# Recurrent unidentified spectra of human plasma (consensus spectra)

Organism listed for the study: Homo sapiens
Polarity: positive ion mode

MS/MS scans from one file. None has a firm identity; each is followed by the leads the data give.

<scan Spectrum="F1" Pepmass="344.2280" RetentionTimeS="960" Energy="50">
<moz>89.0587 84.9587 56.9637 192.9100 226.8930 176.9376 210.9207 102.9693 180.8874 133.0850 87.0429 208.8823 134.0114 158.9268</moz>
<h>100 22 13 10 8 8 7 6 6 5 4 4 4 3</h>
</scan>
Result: Best ion formula, uncertain: C14H34NO8+.

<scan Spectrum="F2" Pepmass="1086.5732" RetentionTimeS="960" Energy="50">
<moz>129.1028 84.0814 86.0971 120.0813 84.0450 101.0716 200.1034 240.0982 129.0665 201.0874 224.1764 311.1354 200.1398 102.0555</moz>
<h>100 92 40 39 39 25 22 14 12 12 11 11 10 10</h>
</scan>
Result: Tentatively CC(NC(=O)C(CCCCN)NC(=O)C1CCCN1C(=O)C(NC(=O)C(Cc1ccc(O)cc1)NC(=O)C(Cc1ccccc1)NC(=O)C(Cc1ccccc1)NC(=O)CNC(=O)C(N)CCCN=C(N)N)C(C)O)C(=O)O or a related isomer (C53H75N13O12, [M+H]+). Confidence 0.51.

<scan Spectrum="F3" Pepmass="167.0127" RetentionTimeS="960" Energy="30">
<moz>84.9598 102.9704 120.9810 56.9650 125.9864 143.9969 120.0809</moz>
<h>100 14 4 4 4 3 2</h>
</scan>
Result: Reads as inorganic or metal-containing ion. Confidence 0.80.

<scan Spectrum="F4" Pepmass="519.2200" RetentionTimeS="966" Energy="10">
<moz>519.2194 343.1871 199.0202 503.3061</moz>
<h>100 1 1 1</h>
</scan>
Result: Losses from the precursor: C6H8O6 to 343.1871. Ion formula C25H36NaO10+; adduct and structure open.

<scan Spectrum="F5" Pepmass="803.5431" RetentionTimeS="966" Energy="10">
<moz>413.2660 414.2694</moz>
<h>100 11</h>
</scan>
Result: Best ion formula, uncertain: C48H76NaO8+. Confidence 0.66.

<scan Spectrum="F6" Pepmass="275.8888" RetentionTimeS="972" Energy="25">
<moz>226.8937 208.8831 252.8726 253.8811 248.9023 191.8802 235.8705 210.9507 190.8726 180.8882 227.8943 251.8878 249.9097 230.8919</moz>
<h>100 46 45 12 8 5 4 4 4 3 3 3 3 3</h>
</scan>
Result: Reads as inorganic or metal-containing ion. Confidence 0.80.

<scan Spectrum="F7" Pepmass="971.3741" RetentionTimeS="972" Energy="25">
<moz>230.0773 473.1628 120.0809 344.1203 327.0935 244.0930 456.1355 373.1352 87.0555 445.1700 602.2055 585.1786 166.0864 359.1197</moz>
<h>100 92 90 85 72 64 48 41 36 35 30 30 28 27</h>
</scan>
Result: Tentatively NC(=O)CC(N)C(=O)NC(CC(=O)O)C(=O)NC(CC(N)=O)C(=O)NC(CCC(=O)O)C(=O)NC(CCC(=O)O)C(=O)NCC(=O)NC(Cc1ccccc1)C(=O)NC(Cc1ccccc1)C(=O)O or a related isomer (C42H54N10O17, [M+H]+). Confidence 0.52.
Possible structures for C42H54N10O17 [M+H]+ (probability): NC(=O)CC(N)C(=O)NC(CC(=O)O)C(=O)NC(CC(N)=O)C(=O)NC(CCC(=O)O)C(=O)NC(CCC(=O)O)C(=O)NCC(=O)NC(Cc1ccccc1)C(=O)NC(Cc1ccccc1)C(=O)O (0.37); other (0.63)

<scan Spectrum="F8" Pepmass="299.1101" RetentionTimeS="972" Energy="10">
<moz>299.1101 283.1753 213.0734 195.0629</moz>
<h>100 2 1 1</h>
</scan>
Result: Best ion formula, uncertain: C12H20NaO7+. Confidence 0.85.

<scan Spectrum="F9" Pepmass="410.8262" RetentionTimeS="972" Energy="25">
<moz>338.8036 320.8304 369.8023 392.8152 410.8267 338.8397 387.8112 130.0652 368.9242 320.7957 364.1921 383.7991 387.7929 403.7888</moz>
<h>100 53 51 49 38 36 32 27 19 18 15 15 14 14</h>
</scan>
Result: Reads as inorganic or metal-containing ion. Confidence 0.80.

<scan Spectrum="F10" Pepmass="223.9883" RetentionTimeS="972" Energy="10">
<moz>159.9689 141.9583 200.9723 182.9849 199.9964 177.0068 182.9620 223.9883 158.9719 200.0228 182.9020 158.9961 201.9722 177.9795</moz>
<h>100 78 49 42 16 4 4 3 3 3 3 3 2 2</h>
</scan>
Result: Reads as inorganic or metal-containing ion. Confidence 0.80.

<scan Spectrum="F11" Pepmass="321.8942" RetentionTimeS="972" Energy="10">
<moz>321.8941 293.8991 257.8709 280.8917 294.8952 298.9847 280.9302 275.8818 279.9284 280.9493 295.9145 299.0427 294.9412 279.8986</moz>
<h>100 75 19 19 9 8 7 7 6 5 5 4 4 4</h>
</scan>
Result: Reads as inorganic or metal-containing ion. Confidence 0.80.

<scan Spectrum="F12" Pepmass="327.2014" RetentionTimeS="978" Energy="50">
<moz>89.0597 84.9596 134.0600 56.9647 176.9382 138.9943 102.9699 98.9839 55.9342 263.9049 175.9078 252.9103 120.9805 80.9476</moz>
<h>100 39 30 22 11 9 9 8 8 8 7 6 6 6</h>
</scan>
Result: [M+H]+ of C14H30O8; best candidate, uncertain: heptaethylene glycol, OCCOCCOCCOCCOCCOCCOCCO. Much of the strong signal is not assigned to this ion.

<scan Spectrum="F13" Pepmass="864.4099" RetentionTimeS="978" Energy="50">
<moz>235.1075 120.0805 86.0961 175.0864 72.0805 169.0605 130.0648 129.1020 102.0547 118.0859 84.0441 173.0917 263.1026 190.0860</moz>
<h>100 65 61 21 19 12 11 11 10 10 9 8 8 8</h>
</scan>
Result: Assigned ions: 235.1075 C12H15N2O3+, 175.0864 C10H11N2O+, 120.0805 C8H10N+, 86.0961 C5H12N+. Best ion formula, uncertain: C38H58N9O14+. Confidence 0.76.

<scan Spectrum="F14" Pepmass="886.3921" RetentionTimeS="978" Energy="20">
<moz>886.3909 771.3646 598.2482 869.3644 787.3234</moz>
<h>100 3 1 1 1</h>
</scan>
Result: Losses from the precursor: NH3 to 869.3644. C38H57N9NaO14+; most likely C38H57N9O14 as [M+Na]+. No structure assigned. Another ion of the same compound would help confirm this. Confidence 0.71.

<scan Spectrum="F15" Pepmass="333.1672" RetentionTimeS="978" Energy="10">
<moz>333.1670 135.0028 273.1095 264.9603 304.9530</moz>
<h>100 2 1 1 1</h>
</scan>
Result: Best ion formula, uncertain: C17H26NaO5+.

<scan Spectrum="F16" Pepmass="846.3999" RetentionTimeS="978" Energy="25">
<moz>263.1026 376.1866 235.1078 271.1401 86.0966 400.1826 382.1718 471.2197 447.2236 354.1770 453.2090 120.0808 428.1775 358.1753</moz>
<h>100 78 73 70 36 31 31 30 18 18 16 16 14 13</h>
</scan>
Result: Best ion formula, uncertain: C38H56N9O13+. Another ion of the same compound would help confirm this. Confidence 0.73.

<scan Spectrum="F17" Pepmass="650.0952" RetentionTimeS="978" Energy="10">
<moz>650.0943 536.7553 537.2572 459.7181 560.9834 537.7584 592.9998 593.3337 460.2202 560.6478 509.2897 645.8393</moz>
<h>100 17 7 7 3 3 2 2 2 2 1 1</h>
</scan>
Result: Reads as inorganic or metal-containing ion. Confidence 0.65.

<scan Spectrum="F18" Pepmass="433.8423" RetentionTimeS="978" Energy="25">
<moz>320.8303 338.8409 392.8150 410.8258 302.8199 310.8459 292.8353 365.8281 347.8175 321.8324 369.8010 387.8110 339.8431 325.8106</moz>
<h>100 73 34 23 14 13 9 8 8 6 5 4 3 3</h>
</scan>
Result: Reads as inorganic or metal-containing ion. Confidence 0.80.

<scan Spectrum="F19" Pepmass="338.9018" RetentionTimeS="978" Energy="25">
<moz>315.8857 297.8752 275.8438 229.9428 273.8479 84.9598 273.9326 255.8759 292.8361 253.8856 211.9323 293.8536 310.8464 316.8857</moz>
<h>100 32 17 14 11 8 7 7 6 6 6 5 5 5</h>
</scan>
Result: Reads as inorganic or metal-containing ion. Confidence 0.80.

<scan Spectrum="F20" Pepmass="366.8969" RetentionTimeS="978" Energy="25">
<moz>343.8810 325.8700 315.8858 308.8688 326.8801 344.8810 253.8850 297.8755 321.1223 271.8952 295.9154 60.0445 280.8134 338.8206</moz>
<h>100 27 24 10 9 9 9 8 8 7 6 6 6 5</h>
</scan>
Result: Reads as inorganic or metal-containing ion. Confidence 0.80.

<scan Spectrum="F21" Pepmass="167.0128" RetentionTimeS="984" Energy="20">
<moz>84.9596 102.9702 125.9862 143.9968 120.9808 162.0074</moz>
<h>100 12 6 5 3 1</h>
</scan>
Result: Probably not a sample metabolite as such: manganese adduct ion, MnC6H10NO+. Confidence 0.63.

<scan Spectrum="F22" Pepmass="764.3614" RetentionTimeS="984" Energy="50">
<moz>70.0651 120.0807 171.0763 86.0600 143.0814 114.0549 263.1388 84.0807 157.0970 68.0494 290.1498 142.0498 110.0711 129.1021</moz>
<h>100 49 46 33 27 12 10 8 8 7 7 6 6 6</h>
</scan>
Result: Ion formula C38H50N7O10+; adduct and structure open. Class: Polypeptides. A better scan would help confirm this. Confidence 0.97.

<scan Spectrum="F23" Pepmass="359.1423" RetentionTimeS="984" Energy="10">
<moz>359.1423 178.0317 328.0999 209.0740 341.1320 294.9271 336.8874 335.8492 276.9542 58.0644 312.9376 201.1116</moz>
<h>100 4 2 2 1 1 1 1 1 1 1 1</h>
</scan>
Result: Losses from the precursor: H2O to 341.1320, CH5N to 328.0999. [M+H]+ of C19H22N2O3S; best candidate, uncertain: CNCCN1C(=O)C(O)C(c2ccc(OC)cc2)Sc2ccccc21. Confidence 0.63.
Possible structures for C19H22N2O3S [M+H]+ (probability): CNCCN1C(=O)C(O)C(c2ccc(OC)cc2)Sc2ccccc21 (0.63); other (0.37)

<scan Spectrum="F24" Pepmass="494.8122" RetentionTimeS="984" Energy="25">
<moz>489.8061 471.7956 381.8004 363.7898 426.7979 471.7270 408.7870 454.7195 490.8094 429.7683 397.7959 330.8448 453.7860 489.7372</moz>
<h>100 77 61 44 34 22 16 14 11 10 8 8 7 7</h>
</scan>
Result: Reads as inorganic or metal-containing ion. Confidence 0.80.

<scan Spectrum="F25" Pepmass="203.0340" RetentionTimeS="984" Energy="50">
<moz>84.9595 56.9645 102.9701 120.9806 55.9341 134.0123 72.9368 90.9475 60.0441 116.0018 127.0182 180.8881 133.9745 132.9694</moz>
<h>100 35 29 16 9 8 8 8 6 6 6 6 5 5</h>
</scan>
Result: Reads as inorganic or metal-containing ion. Confidence 0.80.

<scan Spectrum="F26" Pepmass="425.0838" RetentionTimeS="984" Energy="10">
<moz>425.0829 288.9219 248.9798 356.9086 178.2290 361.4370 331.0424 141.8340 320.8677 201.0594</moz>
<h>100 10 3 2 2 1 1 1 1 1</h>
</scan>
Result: Reads as inorganic or metal-containing ion. Confidence 0.65.

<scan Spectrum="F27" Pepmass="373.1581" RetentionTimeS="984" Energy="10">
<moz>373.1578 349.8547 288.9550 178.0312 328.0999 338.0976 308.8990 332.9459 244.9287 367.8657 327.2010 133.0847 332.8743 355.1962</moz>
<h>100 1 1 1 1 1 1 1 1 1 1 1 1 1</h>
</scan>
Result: Losses from the precursor: C2H7N to 328.0999. Fragments: 328.0999 C18H18NO3S+, 178.0312 C9H8NOS+. Best ion formula, uncertain: C20H25N2O3S+.

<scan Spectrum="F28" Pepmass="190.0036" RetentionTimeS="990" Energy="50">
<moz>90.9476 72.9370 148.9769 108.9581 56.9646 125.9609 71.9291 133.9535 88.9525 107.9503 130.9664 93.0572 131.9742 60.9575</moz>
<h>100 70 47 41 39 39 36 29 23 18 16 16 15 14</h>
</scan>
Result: Reads as inorganic or metal-containing ion. Confidence 0.80.

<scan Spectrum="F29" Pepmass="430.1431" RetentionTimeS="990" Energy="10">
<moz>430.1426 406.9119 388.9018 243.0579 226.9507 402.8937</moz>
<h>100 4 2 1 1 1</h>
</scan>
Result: Best ion formula, uncertain: C21H24N3O5S+. A better scan would help confirm this.
